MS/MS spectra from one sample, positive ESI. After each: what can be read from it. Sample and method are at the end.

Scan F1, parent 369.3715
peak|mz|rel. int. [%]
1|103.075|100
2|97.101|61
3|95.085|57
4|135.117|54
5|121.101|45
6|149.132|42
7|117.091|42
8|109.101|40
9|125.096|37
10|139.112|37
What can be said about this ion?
Ion formula probably C24H49O2+. Likely class: Fatty Acyls. (p = 0.89). Elutes at 3482 s.
Assigned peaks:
95.085 C7H11+
97.101 C7H13+
103.075 C5H11O2+
109.101 C8H13+
117.091 C6H13O2+
121.101 C9H13+
125.096 C8H13O+
135.117 C10H15+
139.112 C9H15O+
149.132 C11H17+

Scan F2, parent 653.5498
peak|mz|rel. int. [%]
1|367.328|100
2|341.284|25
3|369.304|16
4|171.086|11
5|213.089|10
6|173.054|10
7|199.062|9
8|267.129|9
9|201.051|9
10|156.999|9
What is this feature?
Ion formula C43H73O4+; adduct and structure open. This scan alone may not settle the call. Some main peaks are unassigned, so the spectrum may be mixed. Elutes at 3430 s.

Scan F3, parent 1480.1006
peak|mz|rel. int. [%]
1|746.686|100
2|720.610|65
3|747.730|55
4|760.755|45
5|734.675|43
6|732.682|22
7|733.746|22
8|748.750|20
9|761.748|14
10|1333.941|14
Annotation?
Ion formula probably C84H157N2O14P2+. This ion alone may not settle the call. Some main peaks are unassigned, so the spectrum may be mixed. Elutes at 3469 s.

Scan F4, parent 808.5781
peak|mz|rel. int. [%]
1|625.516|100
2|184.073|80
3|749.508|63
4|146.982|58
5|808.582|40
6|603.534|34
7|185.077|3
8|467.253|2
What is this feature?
Ion formula probably C44H84NNaO8P+. Likely class: Glycerophospholipids. (p = 0.77). Elutes at 3412 s.
Assigned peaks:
146.982 C2H5NaO4P+
749.508 C41H75NaO8P+ (loss of C3H9N)
808.582 C44H84NNaO8P+ precursor

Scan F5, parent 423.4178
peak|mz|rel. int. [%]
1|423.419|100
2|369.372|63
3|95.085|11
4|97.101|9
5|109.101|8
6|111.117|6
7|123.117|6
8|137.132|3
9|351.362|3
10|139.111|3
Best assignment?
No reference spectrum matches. Formula candidates: C28H55O2+ (score 0.86, explains 100%). If right, neutral C28H54O2, [M+H]+. If C28H55O2+: fragments: 369.372 C24H49O2+, 351.362 C24H47O+, 139.111 C9H15O+, 137.132 C10H17+, 123.117 C9H15+, 111.117 C8H15+, 109.101 C8H13+, 97.101 C7H13+, 95.085 C7H11+. Elutes at 3484 s.

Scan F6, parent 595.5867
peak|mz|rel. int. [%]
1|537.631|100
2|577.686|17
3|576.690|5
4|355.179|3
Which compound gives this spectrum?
Reads as inorganic or metal-containing ion. (p = 0.65). Elutes at 3449 s.

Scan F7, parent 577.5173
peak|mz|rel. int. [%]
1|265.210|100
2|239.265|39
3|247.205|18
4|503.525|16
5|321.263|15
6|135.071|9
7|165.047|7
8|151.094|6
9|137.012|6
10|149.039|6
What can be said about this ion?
Ion formula probably C37H69O4+. Some main peaks are unassigned, so the spectrum may be mixed. Elutes at 3361 s.

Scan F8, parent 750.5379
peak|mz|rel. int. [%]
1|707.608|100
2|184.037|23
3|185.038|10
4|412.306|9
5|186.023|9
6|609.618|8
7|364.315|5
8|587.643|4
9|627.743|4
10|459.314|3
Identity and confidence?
Ion formula C41H78NNaO7P+; adduct and structure open. This scan alone may not settle the call. Some main peaks are unassigned, so the spectrum may be mixed. Elutes at 3486 s.

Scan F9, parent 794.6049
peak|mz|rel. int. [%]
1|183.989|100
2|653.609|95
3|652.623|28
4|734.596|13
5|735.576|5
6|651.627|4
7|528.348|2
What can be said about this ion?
Ion formula probably C46H85NO7P+. Elutes at 3394 s.

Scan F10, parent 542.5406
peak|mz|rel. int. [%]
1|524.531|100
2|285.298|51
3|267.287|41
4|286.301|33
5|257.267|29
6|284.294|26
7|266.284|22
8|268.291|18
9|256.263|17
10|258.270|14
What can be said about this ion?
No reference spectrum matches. No formula scored well. Precursor loses H2O to 524.531. Elutes at 3423 s.

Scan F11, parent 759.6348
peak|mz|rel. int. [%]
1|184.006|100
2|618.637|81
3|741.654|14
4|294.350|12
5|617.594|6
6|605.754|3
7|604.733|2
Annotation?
Ion formula probably C43H88N2O6P+. This scan alone may not settle the call. Elutes at 3475 s.

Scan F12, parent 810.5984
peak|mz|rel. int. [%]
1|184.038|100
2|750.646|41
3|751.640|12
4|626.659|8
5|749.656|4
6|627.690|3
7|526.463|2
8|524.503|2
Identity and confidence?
Ion formula probably C46H85NO8P+. Elutes at 3390 s.

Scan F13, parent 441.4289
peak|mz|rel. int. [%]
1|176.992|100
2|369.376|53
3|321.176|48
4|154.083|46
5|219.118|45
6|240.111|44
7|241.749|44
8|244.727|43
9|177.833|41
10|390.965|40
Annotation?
Ion formula probably C28H57O3+. This ion alone may not settle the call. Elutes at 3485 s.

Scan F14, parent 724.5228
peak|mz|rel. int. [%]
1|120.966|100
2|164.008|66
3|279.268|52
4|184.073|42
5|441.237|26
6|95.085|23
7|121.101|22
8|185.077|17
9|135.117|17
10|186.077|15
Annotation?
Ion formula C39H76NNaO7P+; adduct and structure open. (p = 0.95). Elutes at 3465 s.
Assigned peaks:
95.085 C7H11+
121.101 C9H13+
135.117 C10H15+
164.008 C2H8NNaO4P+
279.268 C19H35O+
441.237 C21H39NaO6P+

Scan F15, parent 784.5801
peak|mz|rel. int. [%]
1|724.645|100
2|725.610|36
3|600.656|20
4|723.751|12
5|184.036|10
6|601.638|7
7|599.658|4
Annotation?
Ion formula probably C44H83NO8P+. This scan alone may not settle the call. Some main peaks are unassigned, so the spectrum may be mixed. Elutes at 3365 s.

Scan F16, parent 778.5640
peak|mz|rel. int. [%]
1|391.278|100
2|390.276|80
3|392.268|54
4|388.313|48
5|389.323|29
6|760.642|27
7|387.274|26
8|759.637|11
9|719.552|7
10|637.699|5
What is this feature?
Ion formula probably C45H79NO7P+. The selected precursor is its M+2 isotope peak. Elutes at 3366 s.

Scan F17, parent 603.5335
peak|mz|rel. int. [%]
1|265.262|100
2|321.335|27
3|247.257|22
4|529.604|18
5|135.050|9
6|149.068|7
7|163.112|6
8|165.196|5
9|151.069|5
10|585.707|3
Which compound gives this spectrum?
Ion formula C39H71O4+; adduct and structure open. This scan alone may not settle the call. Some main peaks are unassigned, so the spectrum may be mixed. Elutes at 3381 s.

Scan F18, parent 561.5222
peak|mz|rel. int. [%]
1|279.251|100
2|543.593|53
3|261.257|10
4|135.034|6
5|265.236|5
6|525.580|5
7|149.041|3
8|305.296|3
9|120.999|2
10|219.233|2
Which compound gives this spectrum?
Ion formula probably C37H69O3+. This scan alone may not settle the call. Some main peaks are unassigned, so the spectrum may be mixed. Elutes at 3462 s.

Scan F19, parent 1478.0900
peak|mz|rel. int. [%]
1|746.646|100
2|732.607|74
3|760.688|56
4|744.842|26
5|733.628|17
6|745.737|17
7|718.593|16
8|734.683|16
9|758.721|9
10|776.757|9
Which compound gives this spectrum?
Ion formula probably C82H156N2NaO14P2+. This ion alone may not settle the call. Some main peaks are unassigned, so the spectrum may be mixed. Elutes at 3462 s.

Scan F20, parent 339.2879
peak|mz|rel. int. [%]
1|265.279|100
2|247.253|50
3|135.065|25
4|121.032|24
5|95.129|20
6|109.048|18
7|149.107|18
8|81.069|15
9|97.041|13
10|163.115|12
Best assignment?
Ion formula C21H39O3+; adduct and structure open. This scan alone may not settle the call. Some main peaks are unassigned, so the spectrum may be mixed. Elutes at 3472 s.

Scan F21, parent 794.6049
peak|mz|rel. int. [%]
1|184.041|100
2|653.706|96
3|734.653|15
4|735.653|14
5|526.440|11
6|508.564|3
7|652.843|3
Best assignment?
Ion formula probably C46H85NO7P+. Some main peaks are unassigned, so the spectrum may be mixed. Elutes at 3468 s.

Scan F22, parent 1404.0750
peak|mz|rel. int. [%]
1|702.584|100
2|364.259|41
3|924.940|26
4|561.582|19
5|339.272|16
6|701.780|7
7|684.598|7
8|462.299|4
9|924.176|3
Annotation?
Ion formula C78H153N2O14P2+; adduct and structure open. This ion alone may not settle the call. Some main peaks are unassigned, so the spectrum may be mixed. Elutes at 3464 s.

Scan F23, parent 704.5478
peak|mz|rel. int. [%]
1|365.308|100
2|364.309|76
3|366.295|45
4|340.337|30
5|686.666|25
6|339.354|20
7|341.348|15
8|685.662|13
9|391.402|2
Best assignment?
Ion formula probably C39H77NO7P+. The selected precursor is its M+2 isotope peak. (p = 0.51). Elutes at 3461 s.

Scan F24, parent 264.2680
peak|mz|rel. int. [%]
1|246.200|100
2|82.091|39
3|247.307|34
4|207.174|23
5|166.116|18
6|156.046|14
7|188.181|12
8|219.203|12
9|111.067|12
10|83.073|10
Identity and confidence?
Ion formula probably C18H34N+. This ion alone may not settle the call. Some main peaks are unassigned, so the spectrum may be mixed. Elutes at 3362 s.

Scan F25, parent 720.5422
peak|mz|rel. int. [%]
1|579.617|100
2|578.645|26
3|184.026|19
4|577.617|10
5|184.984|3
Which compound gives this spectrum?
Ion formula probably C39H77NO8P+. The selected precursor is its M+2 isotope peak. Elutes at 3363 s.

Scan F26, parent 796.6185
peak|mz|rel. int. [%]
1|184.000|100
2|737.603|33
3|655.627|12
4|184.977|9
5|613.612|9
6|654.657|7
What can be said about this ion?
Ion formula probably C46H87NO7P+. This scan alone may not settle the call. (p = 0.71). Elutes at 3409 s.
Assigned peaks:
184.000 C3H7NO6P+
613.612 C39H81O4+ (loss of C7H6NO3P)
655.627 C44H81NO2+•

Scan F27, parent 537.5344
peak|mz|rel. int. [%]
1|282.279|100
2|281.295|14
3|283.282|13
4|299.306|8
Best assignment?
Tentatively N-[2-(hexadecanoylamino)ethyl]hexadecanamide, CCCCCCCCCCCCCCCC(=O)NCCNC(=O)CCCCCCCCCCCCCCC or a related isomer (C34H68N2O2, [M+H]+). Likely class: Fatty Acyls. (p = 0.68). Elutes at 3439 s.
Assigned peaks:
281.295 C18H37N2+
282.279 C18H36NO+
299.306 C18H39N2O+
Possible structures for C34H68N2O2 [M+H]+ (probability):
N-[2-(hexadecanoylamino)ethyl]hexadecanamide, CCCCCCCCCCCCCCCC(=O)NCCNC(=O)CCCCCCCCCCCCCCC: 0.68
other: 0.32

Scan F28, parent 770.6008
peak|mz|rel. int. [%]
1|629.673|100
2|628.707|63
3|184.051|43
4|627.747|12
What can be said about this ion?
Ion formula probably C44H85NO7P+. This scan alone may not settle the call. Some main peaks are unassigned, so the spectrum may be mixed. Elutes at 3404 s.

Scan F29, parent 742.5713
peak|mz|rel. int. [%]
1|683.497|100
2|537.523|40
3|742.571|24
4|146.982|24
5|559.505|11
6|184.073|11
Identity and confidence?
Ion formula probably C40H82NNaO7P+. Likely class: Glycerophospholipids. (p = 0.71). Elutes at 3440 s.
Assigned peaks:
146.982 C2H5NaO4P+
537.523 C35H69O3+
559.505 C35H68NaO3+ (loss of C5H14NO4P)
683.497 C37H73NaO7P+ (loss of C3H9N)
742.571 C40H82NNaO7P+ precursor

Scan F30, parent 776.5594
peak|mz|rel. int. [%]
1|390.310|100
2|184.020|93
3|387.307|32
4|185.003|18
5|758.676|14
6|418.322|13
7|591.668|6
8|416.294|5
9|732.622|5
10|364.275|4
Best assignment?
Ion formula probably C45H79NO7P+. This scan alone may not settle the call. Elutes at 3419 s.

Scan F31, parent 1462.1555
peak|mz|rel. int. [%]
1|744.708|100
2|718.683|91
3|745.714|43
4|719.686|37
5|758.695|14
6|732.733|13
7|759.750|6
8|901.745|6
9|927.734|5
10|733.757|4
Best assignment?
Ion formula probably C80H164N2NaO14P2+. This ion alone may not settle the call. Some main peaks are unassigned, so the spectrum may be mixed. Elutes at 3439 s.

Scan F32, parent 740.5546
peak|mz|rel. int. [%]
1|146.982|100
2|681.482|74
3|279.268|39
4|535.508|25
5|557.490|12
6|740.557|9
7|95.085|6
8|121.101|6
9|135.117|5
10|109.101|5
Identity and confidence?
A weak lead: PC O-32:1, C40H80NO7P, [M+Na]+. (p = 0.52). Elutes at 3432 s.
Assigned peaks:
95.085 C7H11+
109.101 C8H13+
121.101 C9H13+
135.117 C10H15+
146.982 C2H5NaO4P+
279.268 C19H35O+
535.508 C35H67O3+
681.482 C37H71NaO7P+ (loss of C3H9N)
740.557 C40H80NNaO7P+ precursor

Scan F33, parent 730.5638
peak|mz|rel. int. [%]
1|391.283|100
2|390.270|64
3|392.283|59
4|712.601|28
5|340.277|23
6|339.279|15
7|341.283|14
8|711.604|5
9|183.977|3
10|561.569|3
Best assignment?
Likely the lipid PE O-36:3 (C41H78NO7P, [M+H]+). The selected precursor is its M+2 isotope peak. (p = 0.71). Elutes at 3478 s.

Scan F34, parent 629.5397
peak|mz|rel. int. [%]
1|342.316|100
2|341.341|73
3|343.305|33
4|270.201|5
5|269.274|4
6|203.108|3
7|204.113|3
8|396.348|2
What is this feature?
Ion formula probably C41H71O4+. The selected precursor is its M+2 isotope peak. Elutes at 3414 s.

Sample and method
Source: Homo sapiens
Acquired on: LTQ Orbitrap Velos
Preparation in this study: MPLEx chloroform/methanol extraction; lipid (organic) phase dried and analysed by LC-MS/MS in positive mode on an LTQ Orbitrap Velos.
Time: 24 hours
Method: lipidomics, positive mode
Treatment: mock infection
Material: Calu-3 2B4 cells
Dataset: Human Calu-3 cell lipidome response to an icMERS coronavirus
